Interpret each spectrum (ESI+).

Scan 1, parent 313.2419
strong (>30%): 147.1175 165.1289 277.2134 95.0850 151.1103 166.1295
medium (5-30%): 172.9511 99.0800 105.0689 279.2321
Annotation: Composition C18H33O4+; not identified further. tR 10.5 min.

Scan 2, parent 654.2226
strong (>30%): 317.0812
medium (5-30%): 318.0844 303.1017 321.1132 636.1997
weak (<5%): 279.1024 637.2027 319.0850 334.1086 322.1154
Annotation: Ranked ion formulas (unconfirmed): C33H36NO13+ (85% of fragment height); C26H40NO18+ (87% of fragment height). tR 10.5 min.

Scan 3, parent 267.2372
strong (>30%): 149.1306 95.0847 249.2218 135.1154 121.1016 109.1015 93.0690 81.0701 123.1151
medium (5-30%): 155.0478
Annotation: No annotation. tR 10.6 min.

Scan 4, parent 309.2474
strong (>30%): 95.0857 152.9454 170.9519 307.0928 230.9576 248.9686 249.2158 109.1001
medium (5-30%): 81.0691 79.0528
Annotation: Small ions: 95.0857 C7H11+. tR 10.7 min.

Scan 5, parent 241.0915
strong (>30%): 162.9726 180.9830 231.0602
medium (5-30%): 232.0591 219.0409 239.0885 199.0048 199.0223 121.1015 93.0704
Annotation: Small ions: 121.1015 C9H13+, 93.0704 C7H9+. tR 10.8 min.

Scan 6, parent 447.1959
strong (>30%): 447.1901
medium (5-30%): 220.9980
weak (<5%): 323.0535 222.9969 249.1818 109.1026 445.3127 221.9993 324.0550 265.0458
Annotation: Tentative composition C23H33ClNaO5+. This scan alone may not settle the call. tR 10.8 min.

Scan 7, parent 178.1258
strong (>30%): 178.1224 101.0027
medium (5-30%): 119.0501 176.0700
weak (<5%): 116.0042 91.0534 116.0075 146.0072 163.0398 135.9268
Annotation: Tentative composition C11H16NO+. tR 11.9 min.

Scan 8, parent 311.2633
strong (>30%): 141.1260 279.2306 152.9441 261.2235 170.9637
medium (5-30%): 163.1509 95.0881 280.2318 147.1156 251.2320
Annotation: No confident match or formula. tR 12.0 min.

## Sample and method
Instrument: Maxis II HD Bruker q-TOF
Sample: material: NIH natural products library plate 15; method: filtering window 5 Da
Dataset: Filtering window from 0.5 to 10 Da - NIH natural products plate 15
Tags: Spectral libraries, Filtering windows, NIH
Repository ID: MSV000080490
